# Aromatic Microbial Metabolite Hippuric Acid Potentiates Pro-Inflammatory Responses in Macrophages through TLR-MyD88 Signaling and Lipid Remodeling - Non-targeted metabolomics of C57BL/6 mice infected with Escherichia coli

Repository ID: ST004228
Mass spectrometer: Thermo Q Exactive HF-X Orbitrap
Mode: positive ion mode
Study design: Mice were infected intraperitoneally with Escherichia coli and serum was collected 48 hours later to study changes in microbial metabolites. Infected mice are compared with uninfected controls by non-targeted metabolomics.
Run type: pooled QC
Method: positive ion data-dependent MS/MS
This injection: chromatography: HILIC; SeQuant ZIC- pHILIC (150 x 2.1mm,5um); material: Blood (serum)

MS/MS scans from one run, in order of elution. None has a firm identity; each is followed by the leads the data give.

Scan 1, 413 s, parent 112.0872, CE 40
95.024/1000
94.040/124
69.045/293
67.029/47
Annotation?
Peaks explained: 69.045 C3H5N2+, 67.029 C3H3N2+. Tentative composition C5H10N3+. Possibly formed in the source. The spectrum may be mixed.

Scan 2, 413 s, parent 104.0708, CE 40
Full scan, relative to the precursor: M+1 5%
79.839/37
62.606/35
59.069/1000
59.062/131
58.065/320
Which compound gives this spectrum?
Mass differences fit CH2O2 to 58.065. The ion is C4H10NO2+. Some main peaks are unassigned, so the spectrum may be mixed.

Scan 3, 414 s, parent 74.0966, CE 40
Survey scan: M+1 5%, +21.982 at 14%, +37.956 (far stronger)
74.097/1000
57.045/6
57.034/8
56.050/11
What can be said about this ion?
The ion is C4H12N+. This scan alone may not settle the call.

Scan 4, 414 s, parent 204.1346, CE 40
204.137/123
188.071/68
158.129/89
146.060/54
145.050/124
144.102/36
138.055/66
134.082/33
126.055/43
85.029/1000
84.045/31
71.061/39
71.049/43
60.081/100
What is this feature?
Assigned ions: 158.129 C7H16N3O+, 126.055 C6H8NO2+, 85.029 C4H5O2+, 71.049 C4H7O+, 60.081 C3H10N+. Tentative composition C8H18N3O3+. Estimated probability 0.58. The spectrum may be mixed.

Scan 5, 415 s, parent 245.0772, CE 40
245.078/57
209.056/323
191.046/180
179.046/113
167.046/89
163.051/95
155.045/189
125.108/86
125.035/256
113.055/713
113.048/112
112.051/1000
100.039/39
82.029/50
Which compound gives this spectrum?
Mass differences fit 2 H2O to 209.056. The ion is C9H13N2O6+. The spectrum may be mixed.

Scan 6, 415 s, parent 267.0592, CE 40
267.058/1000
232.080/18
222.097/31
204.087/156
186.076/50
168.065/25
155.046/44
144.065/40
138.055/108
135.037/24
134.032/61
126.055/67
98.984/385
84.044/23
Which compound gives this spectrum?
Tentatively Pseudouridine, O=c1[nH]cc(C2OC(CO)C(O)C2O)c(=O)[nH]1 or a related isomer (C9H12N2O6, [M+Na]+). Another ion of the same compound would help confirm this. Estimated probability 0.58. The spectrum may be mixed.

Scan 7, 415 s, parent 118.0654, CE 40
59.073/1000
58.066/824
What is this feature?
The ion is C8H8N+. The spectrum may be mixed.

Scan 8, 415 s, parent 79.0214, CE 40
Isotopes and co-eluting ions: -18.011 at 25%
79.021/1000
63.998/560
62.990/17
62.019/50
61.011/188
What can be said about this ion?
Mass differences fit H2O to 61.011. Likely Dimethyl sulfoxide, C[S+](C)[O-] or a close isomer (C2H6OS, [M+H]+). Estimated probability 0.87.
Candidates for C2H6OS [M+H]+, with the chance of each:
- Dimethyl sulfoxide, C[S+](C)[O-]: 0.45
- not listed: 0.55
